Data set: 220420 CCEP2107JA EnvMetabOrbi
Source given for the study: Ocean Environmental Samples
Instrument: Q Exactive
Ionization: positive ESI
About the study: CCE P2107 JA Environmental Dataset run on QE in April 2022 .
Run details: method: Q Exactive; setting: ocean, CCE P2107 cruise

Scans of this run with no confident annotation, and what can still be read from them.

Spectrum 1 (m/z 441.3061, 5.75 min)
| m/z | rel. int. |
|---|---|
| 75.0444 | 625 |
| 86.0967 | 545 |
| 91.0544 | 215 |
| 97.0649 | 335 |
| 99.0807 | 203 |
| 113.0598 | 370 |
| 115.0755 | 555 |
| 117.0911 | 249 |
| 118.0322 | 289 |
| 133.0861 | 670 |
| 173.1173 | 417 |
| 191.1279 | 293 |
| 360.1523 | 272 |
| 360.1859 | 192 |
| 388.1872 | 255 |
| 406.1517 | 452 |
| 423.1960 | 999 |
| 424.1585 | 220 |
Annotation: Low-mass fragments fit 173.1173 C9H17O3+, 117.0911 C6H13O2+, 115.0755 C6H11O2+, 113.0598 C6H9O2+, 99.0807 C6H11O+, 97.0649 C6H9O+, 91.0544 C7H7+, 86.0967 C5H12N+, 75.0444 C3H7O2+. Often a marker: 91.0544 (benzyl or tropylium), 86.0967 (leucine or isoleucine immonium); isomers are possible. No formula scored well. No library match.

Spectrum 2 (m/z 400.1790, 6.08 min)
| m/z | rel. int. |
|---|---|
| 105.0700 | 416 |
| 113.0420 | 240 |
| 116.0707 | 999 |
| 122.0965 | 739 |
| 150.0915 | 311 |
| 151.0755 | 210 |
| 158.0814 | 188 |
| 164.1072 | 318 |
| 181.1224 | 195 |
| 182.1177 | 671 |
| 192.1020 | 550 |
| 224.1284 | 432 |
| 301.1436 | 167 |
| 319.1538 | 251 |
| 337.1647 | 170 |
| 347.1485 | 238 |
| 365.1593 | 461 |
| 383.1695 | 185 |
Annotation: Tentative formulas, best first: C19H30NO6S+ (86% of fragment height). Assuming C19H30NO6S+: assigned ions: 337.1647 C18H25O6+, 319.1538 C18H23O5+, 301.1436 C18H21O4+, 224.1284 C12H18NO3+, 192.1020 C11H14NO2+, 182.1177 C10H16NO2+, 181.1224 C11H17O2+, 164.1072 C10H14NO+, 158.0814 C7H12NO3+, 151.0755 C9H11O2+, 150.0915 C9H12NO+, 122.0965 C8H12N+, 116.0707 C5H10NO2+, 113.0420 C6H9S+, 105.0700 C8H9+. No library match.

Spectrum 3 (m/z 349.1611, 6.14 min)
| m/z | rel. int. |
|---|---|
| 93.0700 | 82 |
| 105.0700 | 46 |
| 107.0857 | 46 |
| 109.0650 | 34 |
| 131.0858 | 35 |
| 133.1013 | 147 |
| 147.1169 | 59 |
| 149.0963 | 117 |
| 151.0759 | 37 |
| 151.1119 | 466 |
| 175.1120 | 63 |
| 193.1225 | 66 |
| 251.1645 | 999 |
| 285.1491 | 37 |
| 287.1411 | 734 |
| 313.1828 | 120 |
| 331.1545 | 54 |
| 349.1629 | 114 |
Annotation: Low-mass fragments fit 151.1119 C10H15O+, 147.1169 C11H15+, 93.0700 C7H9+. No formula scored well. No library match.

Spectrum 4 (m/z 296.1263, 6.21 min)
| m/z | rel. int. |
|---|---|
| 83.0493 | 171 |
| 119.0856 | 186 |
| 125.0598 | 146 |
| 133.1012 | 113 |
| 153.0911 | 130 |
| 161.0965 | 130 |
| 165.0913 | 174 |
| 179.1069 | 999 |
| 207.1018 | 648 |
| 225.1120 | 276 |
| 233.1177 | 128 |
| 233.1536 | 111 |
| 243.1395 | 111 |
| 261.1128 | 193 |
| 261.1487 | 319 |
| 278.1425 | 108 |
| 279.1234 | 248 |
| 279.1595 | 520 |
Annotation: Tentative composition C13H23KNO4+. Another ion of the same compound would help confirm this. Confidence 0.61.
Peaks:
261.1128 C13H20KNO2+•
225.1120 C12H17O4+ (loss of CH6KN)
207.1018 C12H15O3+ (loss of CH8KNO)
179.1069 C11H15O2+
165.0913 C10H13O2+
161.0965 C11H13O+
153.0911 C9H13O2+
125.0598 C7H9O2+
119.0856 C9H11+
83.0493 C5H7O+

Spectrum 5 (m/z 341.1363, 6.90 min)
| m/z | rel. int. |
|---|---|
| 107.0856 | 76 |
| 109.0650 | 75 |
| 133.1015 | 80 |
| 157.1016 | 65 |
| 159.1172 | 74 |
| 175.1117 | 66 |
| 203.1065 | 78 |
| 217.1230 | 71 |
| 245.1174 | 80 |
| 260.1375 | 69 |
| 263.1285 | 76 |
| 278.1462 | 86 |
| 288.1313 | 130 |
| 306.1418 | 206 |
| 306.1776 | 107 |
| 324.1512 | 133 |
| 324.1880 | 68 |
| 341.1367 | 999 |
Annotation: Composition C18H22NaO5+; not identified further. Another ion of the same compound would help confirm this. Confidence 0.98.
Peaks:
341.1367 C18H22NaO5+ precursor
263.1285 C15H19O4+ (loss of C3H3NaO)
245.1174 C15H17O3+ (loss of C3H5NaO2)
217.1230 C14H17O2+
203.1065 C13H15O2+
175.1117 C12H15O+
159.1172 C12H15+
157.1016 C12H13+
109.0650 C7H9O+
107.0856 C8H11+

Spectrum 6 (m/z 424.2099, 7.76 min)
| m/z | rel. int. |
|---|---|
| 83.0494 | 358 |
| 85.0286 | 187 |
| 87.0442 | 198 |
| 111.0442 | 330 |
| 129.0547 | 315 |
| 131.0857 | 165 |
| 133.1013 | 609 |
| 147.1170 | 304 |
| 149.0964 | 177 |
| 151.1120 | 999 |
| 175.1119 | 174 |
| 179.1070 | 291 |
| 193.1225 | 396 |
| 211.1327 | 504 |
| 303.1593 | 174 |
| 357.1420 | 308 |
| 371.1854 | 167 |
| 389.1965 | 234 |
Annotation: Low-mass fragments fit 151.1120 C10H15O+, 147.1170 C11H15+, 129.0547 C6H9O3+, 111.0442 C6H7O2+, 87.0442 C4H7O2+, 85.0286 C4H5O2+, 83.0494 C5H7O+. Tentative formulas, best first: C18H35NO8P+ (91% of fragment height). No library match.

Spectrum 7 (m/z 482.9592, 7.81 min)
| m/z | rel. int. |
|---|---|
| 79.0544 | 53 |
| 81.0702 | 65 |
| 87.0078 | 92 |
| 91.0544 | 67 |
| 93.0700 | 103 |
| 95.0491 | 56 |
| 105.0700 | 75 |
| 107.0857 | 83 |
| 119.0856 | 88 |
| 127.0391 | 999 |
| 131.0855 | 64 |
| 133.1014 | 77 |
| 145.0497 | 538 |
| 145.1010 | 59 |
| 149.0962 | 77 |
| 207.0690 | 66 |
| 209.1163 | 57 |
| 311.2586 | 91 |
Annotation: Low-mass fragments fit 145.0497 C6H9O4+, 127.0391 C6H7O3+, 119.0856 C9H11+, 107.0857 C8H11+, 105.0700 C8H9+, 95.0491 C6H7O+, 93.0700 C7H9+, 91.0544 C7H7+, 87.0078 C3H3O3+, 81.0702 C6H9+, 79.0544 C6H7+. No formula scored well. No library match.

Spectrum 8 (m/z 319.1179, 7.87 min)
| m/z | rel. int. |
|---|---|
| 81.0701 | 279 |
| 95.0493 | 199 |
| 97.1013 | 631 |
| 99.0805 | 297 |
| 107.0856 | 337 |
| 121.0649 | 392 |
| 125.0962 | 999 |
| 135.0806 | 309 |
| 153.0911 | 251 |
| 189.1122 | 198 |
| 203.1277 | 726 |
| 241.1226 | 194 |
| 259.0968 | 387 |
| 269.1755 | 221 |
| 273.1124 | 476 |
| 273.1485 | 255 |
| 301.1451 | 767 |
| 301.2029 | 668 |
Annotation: C17H19O6+; most likely C17H18O6 as [M+H]+. No structure assigned. A better scan would help confirm this. Confidence 0.79.
Peaks:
273.1124 C16H17O4+ (loss of CH2O2)
259.0968 C15H15O4+ (loss of C2H4O2)
241.1226 C16H17O2+ (loss of CH2O4)
153.0911 C9H13O2+
135.0806 C9H11O+
125.0962 C8H13O+
121.0649 C8H9O+
107.0856 C8H11+
99.0805 C6H11O+
97.1013 C7H13+
95.0493 C6H7O+
81.0701 C6H9+
